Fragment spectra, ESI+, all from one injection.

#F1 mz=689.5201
67.0547: 23 [C5H7+], 71.0495: 100 [C4H7O+], 81.0701: 39 [C6H9+], 95.0856: 10 [C7H11+], 109.1013: 19 [C8H13+], 123.1169: 14 [C9H15+], 135.1169: 12 [C10H15+], 149.1326: 12 [C11H17+], 155.1069: 35 [C9H15O2+], 155.1432: 95 [C10H19O+], 159.1172: 13 [C12H15+], 173.1175: 47 [C9H17O3+], 177.1276: 11 [C12H17O+], 195.1382: 23 [C12H19O2+], 227.1644: 66 [C13H23O3+], 277.2167: 24 [C18H29O2+], 295.2267: 11 [C18H31O3+], 309.2425: 8 [C19H33O3+]
Assignment: Tentative composition C38H73O10+. Retention time: 9.2 min.

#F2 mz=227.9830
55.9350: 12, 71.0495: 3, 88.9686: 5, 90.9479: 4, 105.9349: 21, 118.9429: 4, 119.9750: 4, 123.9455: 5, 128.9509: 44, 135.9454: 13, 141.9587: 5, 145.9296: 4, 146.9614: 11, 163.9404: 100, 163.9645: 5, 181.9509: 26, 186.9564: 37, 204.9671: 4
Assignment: Reads as inorganic or metal-containing ion. Retention time: 9.3 min.

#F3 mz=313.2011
67.0547: 15 [C5H7+], 81.0701: 19 [C6H9+], 93.0700: 14 [C7H9+], 95.0856: 22 [C7H11+], 107.0856: 13 [C8H11+], 109.1014: 18 [C8H13+], 111.0441: 12 [C6H7O2+], 121.1015: 16, 135.1170: 15 [C10H15+], 137.0598: 100 [C8H9O2+], 147.1169: 11 [C11H15+], 231.1748: 16 [C16H23O+ (loss of CH6O4)], 249.0430: 12, 249.1851: 15 [C16H25O2+ (loss of CH2O2 + H2O)], 277.1802: 81 [C17H25O3+ (loss of 2 H2O)], 277.2164: 37, 295.1907: 19 [C17H27O4+ (loss of H2O)], 295.2271: 46
Assignment: C17H29O5+; most likely C17H28O5 as [M+H]+. No structure assigned. Retention time: 9.5 min.

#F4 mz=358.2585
67.0547: 19 [C5H7+], 79.0545: 22 [C6H7+], 81.0338: 100 [C5H5O+], 81.0701: 27 [C6H9+], 83.0858: 50 [C6H11+], 91.0543: 28 [C7H7+], 95.0492: 39 [C6H7O+], 97.1013: 19 [C7H13+], 105.0698: 24 [C8H9+], 119.0856: 20 [C9H11+], 137.0598: 20 [C8H9O2+], 147.1172: 20 [C11H15+], 157.1014: 24 [C12H13+], 175.1118: 24 [C12H15O+], 193.1226: 40 [C12H17O2+], 211.1338: 19 [C12H19O3+], 277.1804: 80 [C17H25O3+ (loss of C2H11NO2)], 295.1909: 25 [C17H27O4+ (loss of C2H9NO)]
Assignment: Tentative composition C19H36NO5+. This scan alone may not settle the call. Retention time: 9.5 min.
Structure candidates for C19H32O5 [M+NH4]+, most likely first: C=C1C2(C)CCC(C)C2(C)CC2(O)OC(OCC)C(O)C12OCC, p=0.08; C=C(C(=O)OCC)C(CCCCCC)C(C)(C(C)=O)C(=O)OCC, p=0.03; other, p=0.89

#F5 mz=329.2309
55.0184: 18 [C3H3O+], 55.0548: 12 [C4H7+], 67.0546: 33 [C5H7+], 69.0703: 11 [C5H9+], 79.0545: 15 [C6H7+], 81.0701: 17 [C6H9+], 83.0494: 31 [C5H7O+], 87.0442: 27 [C4H7O2+], 93.0700: 20 [C7H9+], 95.0856: 17 [C7H11+], 109.1013: 79 [C8H13+], 119.0856: 9 [C9H11+], 121.1013: 14, 125.0962: 47 [C8H13O+], 139.1118: 14 [C9H15O+], 155.1068: 76 [C9H15O2+], 157.1225: 76 [C9H17O2+], 173.1174: 100 [C9H17O3+]
Assignment: C18H33O5+; most likely C18H32O5 as [M+H]+. No structure assigned. Retention time: 9.4 min.

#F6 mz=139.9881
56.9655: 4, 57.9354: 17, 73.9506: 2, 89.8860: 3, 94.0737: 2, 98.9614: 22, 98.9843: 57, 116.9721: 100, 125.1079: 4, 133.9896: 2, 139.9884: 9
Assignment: Reads as inorganic or metal-containing ion. Retention time: 9.2 min.

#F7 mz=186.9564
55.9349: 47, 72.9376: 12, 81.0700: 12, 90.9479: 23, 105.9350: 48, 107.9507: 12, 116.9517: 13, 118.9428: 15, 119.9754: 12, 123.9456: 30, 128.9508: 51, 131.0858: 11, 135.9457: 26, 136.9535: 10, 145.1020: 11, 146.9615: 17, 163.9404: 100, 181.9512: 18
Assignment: Reads as inorganic or metal-containing ion. Retention time: 9.3 min.

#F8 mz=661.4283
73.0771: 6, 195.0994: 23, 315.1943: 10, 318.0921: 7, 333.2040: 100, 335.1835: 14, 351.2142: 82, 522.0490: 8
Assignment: Tentative formulas, best first: C36H62NaO9+ (score 0.41, explains 86%). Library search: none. Retention time: 9.5 min.

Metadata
MS platform: Q Exactive
Study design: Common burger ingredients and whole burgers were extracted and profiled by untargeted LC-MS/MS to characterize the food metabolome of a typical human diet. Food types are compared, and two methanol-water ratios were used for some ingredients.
Sample: method: reverse phase C18, positive ESI, Q Exactive; extract: methanol-water 1:1; material: Tomato
Data set: Burger ingredients common human diet
Repository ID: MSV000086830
